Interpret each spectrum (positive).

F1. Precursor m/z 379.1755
81.070|326 C6H9+
93.070|320 C7H9+
95.086|310 C7H11+
105.070|297 C8H9+
107.086|377 C8H11+
109.065|327 C7H9O+
119.086|353 C9H11+
121.101|308 C9H13+
133.101|291 C10H13+
135.081|354 C9H11O+
145.101|415 C11H13+
157.101|355 C12H13+
171.117|347 C13H15+
173.096|342 C12H13O+
241.123|360 C16H17O2+ (C4H10O5 lost)
255.139|417 C17H19O2+ (C3H8O5 lost)
269.154|318 C18H21O2+ (C2H6O5 lost)
283.133|314 C18H19O3+ (C2H8O4 lost)
287.165|304 C18H23O3+ (C2H4O4 lost)
301.144|462 C18H21O4+ (C2H6O3 lost)
315.159|503 C19H23O4+ (CH2O2 + H2O lost)
343.154|366 C20H23O5+ (2 H2O lost)
343.191|364
344.155|296
361.165|663 C20H25O6+ (H2O lost)
361.203|412
362.164|335
379.175|999 C20H27O7+ precursor
-> The ion is C20H27O7+. This scan alone may not settle the call. Elutes at 7.1 min.

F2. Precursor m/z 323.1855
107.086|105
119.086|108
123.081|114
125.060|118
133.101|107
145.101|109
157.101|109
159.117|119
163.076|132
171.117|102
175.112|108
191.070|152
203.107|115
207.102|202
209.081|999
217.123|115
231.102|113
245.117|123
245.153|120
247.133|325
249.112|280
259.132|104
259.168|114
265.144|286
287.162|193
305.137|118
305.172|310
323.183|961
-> Low-mass fragments fit 171.117 C13H15+, 159.117 C12H15+, 157.101 C12H13+, 145.101 C11H13+, 133.101 C10H13+, 125.060 C7H9O2+, 123.081 C8H11O+, 119.086 C9H11+, 107.086 C8H11+. No formula scored well. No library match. Elutes at 7.1 min.

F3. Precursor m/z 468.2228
93.070|362 C7H9+
107.086|419 C8H11+
109.101|314 C8H13+
119.086|378 C9H11+
133.102|340 C10H13+
145.101|349 C11H13+
173.096|334 C12H13O+
215.107|303 C14H15O2+
267.139|313
313.144|349
327.160|406 C20H23O4+ (C3H11NO5 lost)
341.176|375 C21H25O4+ (C2H9NO5 lost)
355.157|373
355.185|310
369.167|432
369.210|352
373.163|510
387.180|702 C22H27O6+ (CH7NO3 lost)
387.219|377
397.203|312
401.158|489
405.191|535 C22H29O7+ (CH5NO2 lost)
415.167|696
415.223|491
419.167|330
433.182|999
433.230|345
451.195|565
-> The ion is C23H34NO9+. Elutes at 7.1 min.

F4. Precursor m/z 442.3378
115.076|108 C6H11O2+
117.091|999 C6H13O2+
175.133|432 C9H19O3+
233.175|160 C12H25O4+
251.185|65 C12H27O5+ (C9H21NO3 lost)
259.133|67
287.128|73
301.144|65
315.123|73
315.160|64
329.138|77
329.176|80
343.191|76
347.150|104
361.165|88
361.203|76
365.160|68
371.186|67
375.144|90
375.182|67
379.174|92
389.158|68
389.197|131
393.151|104
407.170|176
407.209|117
425.179|72
425.309|135
-> Tentatively PPG (7), CC(O)COC(C)COC(C)COC(C)COC(C)COC(C)COC(C)CO or a related isomer (C21H44O8, [M+NH4]+). This scan alone may not settle the call. Elutes at 7.1 min.
Ranked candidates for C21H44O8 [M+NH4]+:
  PPG (7), CC(O)COC(C)COC(C)COC(C)COC(C)COC(C)COC(C)CO, p=7%
  OCCCOCCCOCCCOCCCOCCCOCCCOCCCO, p=3%
  none of these, p=90%

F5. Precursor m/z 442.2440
115.075|137 C6H11O2+
117.091|999 C6H13O2+
123.081|249 C8H11O+
175.133|418 C9H19O3+
183.102|199 C10H15O3+
233.175|166 C12H25O4+
287.128|112
301.144|111
315.159|118 C19H23O4+ (C3H13NO4 lost)
329.138|132 C19H21O5+ (C3H15NO3 lost)
329.176|137 C20H25O4+ (C2H11NO4 lost)
333.170|107 C19H25O5+ (C3H11NO3 lost)
343.191|146 C21H27O4+ (CH9NO4 lost)
347.149|147 C19H23O6+ (C3H13NO2 lost)
347.186|131 C20H27O5+ (C2H9NO3 lost)
361.165|164 C20H25O6+ (C2H11NO2 lost)
361.202|129 C21H29O5+ (CH7NO3 lost)
365.160|107 C19H25O7+ (C3H11NO lost)
375.144|144
375.182|139 C21H27O6+ (CH9NO2 lost)
379.176|132 C20H27O7+ (C2H9NO lost)
389.158|112
389.197|192 C22H29O6+ (2 H2O + NH3 lost)
393.151|159
407.169|262
407.208|234 C22H31O7+ (H2O + NH3 lost)
425.218|163 C22H33O8+ (NH3 lost)
425.308|109
-> Ion C22H36NO8+, likely [M+NH4]+ of C22H32O8; structure open. Elutes at 7.2 min.

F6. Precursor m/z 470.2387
95.049|410 C6H7O+
107.086|489 C8H11+
109.065|429 C7H9O+
119.086|385 C9H11+
121.101|382 C9H13+
133.101|361 C10H13+
135.080|426 C9H11O+
145.102|388 C11H13+
149.096|373 C10H13O+
159.081|378 C11H11O+
159.117|361 C12H15+
161.096|391 C11H13O+
175.112|368 C12H15O+
191.107|388 C12H15O2+
255.139|361 C17H19O2+
329.175|379 C20H25O4+ (C3H11NO5 lost)
343.154|404 C20H23O5+ (C3H13NO4 lost)
357.170|543 C21H25O5+ (C2H11NO4 lost)
371.186|432 C22H27O5+ (CH9NO4 lost)
375.139|370
375.183|564
385.164|450
389.197|656 C22H29O6+ (CH7NO3 lost)
403.178|497
407.214|377
417.188|801
421.149|401
435.204|999
-> The ion is C23H36NO9+. Elutes at 7.4 min.

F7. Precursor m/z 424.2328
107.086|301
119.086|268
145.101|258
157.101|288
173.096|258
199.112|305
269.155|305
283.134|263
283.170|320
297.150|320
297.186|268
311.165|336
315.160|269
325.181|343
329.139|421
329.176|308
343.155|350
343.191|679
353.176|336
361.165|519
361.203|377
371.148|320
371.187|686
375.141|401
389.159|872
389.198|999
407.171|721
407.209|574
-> Ion C22H34NO7+, likely [M+NH4]+ of C22H30O7; structure open. Elutes at 7.4 min.

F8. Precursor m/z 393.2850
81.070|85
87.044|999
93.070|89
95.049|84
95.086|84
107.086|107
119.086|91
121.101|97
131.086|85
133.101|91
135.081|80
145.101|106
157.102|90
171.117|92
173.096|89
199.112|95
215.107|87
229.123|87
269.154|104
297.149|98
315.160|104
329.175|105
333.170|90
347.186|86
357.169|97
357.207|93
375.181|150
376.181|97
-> Low-mass fragments fit 171.117 C13H15+, 157.102 C12H13+, 145.101 C11H13+, 135.081 C9H11O+, 133.101 C10H13+, 131.086 C10H11+, 121.101 C9H13+, 119.086 C9H11+, 107.086 C8H11+, 95.086 C7H11+, 95.049 C6H7O+, 93.070 C7H9+, 87.044 C4H7O2+, 81.070 C6H9+. Formula candidates: C20H41O7+ (score 0.17, explains 58%). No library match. Elutes at 7.4 min.

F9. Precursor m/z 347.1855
81.070|221 C6H9+
93.070|204 C7H9+
105.070|210 C8H9+
107.086|249 C8H11+
119.086|232 C9H11+
121.101|217 C9H13+
131.086|228 C10H11+
133.101|239 C10H13+
145.101|279 C11H13+
157.101|261 C12H13+ (C8H14O5 lost)
159.117|237 C12H15+ (C8H12O5 lost)
169.101|211 C13H13+ (C7H14O5 lost)
171.117|247 C13H15+ (C7H12O5 lost)
183.117|207 C14H15+ (C6H12O5 lost)
185.133|225 C14H17+ (C6H10O5 lost)
195.118|207 C15H15+ (C5H12O5 lost)
199.111|237 C14H15O+ (C6H12O4 lost)
209.133|199 C16H17+ (C4H10O5 lost)
241.122|220 C16H17O2+ (C4H10O3 lost)
241.159|219 C17H21O+ (C3H6O4 lost)
269.155|263 C18H21O2+ (C2H6O3 lost)
283.171|349 C19H23O2+ (CH2O2 + H2O lost)
287.166|234
301.181|298
311.165|360 C20H23O3+ (2 H2O lost)
329.139|204
329.176|722
347.187|999 C20H27O5+ precursor
-> The ion is C20H27O5+. Elutes at 7.4 min.

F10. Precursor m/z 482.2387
81.070|333 C6H9+
93.070|335 C7H9+
95.049|538 C6H7O+
95.086|359 C7H11+
107.086|449 C8H11+
109.065|378 C7H9O+
109.101|422 C8H13+
119.086|408 C9H11+
121.101|435 C9H13+
123.081|351 C8H11O+
133.101|429 C10H13+
135.081|372 C9H11O+
145.101|377 C11H13+
147.117|332 C11H15+
157.101|401 C12H13+
159.117|337 C12H15+
173.096|370 C12H13O+
175.112|391 C12H15O+
183.117|350 C14H15+
369.170|497 C22H25O5+ (C2H11NO4 lost)
387.183|394
401.197|542 C23H29O6+ (CH7NO3 lost)
419.209|351
429.184|668
429.232|402
433.191|475
447.198|999
465.217|529
-> The ion is C24H36NO9+. Elutes at 7.4 min.

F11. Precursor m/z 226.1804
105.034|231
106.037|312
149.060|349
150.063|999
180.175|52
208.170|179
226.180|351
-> The ion is C13H24NO2+. This scan alone may not settle the call. Much of the strong signal is not assigned to this ion. Elutes at 7.6 min.

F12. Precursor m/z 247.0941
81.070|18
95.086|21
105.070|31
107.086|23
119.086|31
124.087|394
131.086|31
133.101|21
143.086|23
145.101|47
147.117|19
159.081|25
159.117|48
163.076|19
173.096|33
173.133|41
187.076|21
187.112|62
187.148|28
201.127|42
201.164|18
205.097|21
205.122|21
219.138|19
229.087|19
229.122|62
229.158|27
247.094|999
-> Ion C12H16NaO4+, likely [M+Na]+ of C12H16O4; structure open. Elutes at 7.6 min.

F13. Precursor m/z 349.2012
81.070|280 C6H9+
93.070|277 C7H9+
95.086|352 C7H11+
105.070|305 C8H9+
107.086|416 C8H11+
109.065|309 C7H9O+
119.086|388 C9H11+
121.101|280 C9H13+
133.101|345 C10H13+
145.101|391 C11H13+
151.076|338 C9H11O2+ (C11H18O3 lost)
157.101|342 C12H13+ (C8H16O5 lost)
159.117|386 C12H15+ (C8H14O5 lost)
171.117|314 C13H15+ (C7H14O5 lost)
183.117|319 C14H15+ (C6H14O5 lost)
185.132|318 C14H17+ (C6H12O5 lost)
229.123|296 C15H17O2+ (C5H12O3 lost)
243.138|343 C16H19O2+ (C4H10O3 lost)
257.154|376 C17H21O2+ (C3H8O3 lost)
271.133|302 C17H19O3+ (C3H10O2 lost)
271.170|301 C18H23O2+ (C2H6O3 lost)
285.149|301 C18H21O3+ (C2H8O2 lost)
285.185|417 C19H25O2+ (CH2O2 + H2O lost)
303.160|380 C18H23O4+ (C2H6O lost)
313.180|498 C20H25O3+ (2 H2O lost)
331.154|499
331.191|999 C20H27O4+ (H2O lost)
349.201|748 C20H29O5+ precursor
-> Ion C20H29O5+, likely [M+H]+ of C20H28O5; structure open. Elutes at 7.6 min.

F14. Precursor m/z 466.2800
84.043|98
84.048|31
95.084|31
102.053|131
107.083|44
109.063|32
119.083|52
124.074|95
125.058|53
133.099|45
142.084|86
145.099|32
171.117|32
222.150|56 C13H20NO2+
234.149|102 C14H20NO2+
283.168|31
301.179|30
353.173|31
367.190|51 C23H27O4+ (C2H13NO3 lost)
371.187|31
385.201|59 C23H29O5+ (C2H11NO2 lost)
389.200|34
403.217|36
413.192|69
431.206|112
448.270|999 C25H38NO6+ (H2O lost)
449.226|61
466.281|717 C25H40NO7+ precursor
-> The ion is C25H40NO7+. This scan alone may not settle the call. Elutes at 7.6 min.

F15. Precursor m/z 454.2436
107.086|346 C8H11+
119.085|327 C9H11+
121.101|339 C9H13+
123.080|293 C8H11O+
131.086|300 C10H11+
133.101|351 C10H13+
135.081|335 C9H11O+
145.101|353 C11H13+
157.102|312 C12H13+
161.096|335 C11H13O+
313.180|335 C20H25O3+ (C3H11NO5 lost)
341.176|413 C21H25O4+ (C2H11NO4 lost)
345.170|308 C20H25O5+ (C3H11NO3 lost)
355.191|426 C22H27O4+ (CH9NO4 lost)
359.149|372 C20H23O6+ (C3H13NO2 lost)
359.187|481 C21H27O5+ (C2H9NO3 lost)
373.165|332 C21H25O6+ (C2H11NO2 lost)
373.203|669
377.156|306
387.184|412
391.169|370
391.219|310
401.197|710 C23H29O6+ (2 H2O + NH3 lost)
405.146|329
405.198|406
419.166|424
419.213|999
437.169|411
-> Ion C23H36NO8+, likely [M+NH4]+ of C23H32O8; structure open. Elutes at 7.7 min.

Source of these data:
Source given for the study: environmental samples
Acquired on: Q Exactive
Study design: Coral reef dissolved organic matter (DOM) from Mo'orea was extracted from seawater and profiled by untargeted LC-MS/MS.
Material: seawater DOM (PPL extract)
Method: Q Exactive LC-MS/MS, PPL extract
Setting: coral reef, Mo'orea
Study: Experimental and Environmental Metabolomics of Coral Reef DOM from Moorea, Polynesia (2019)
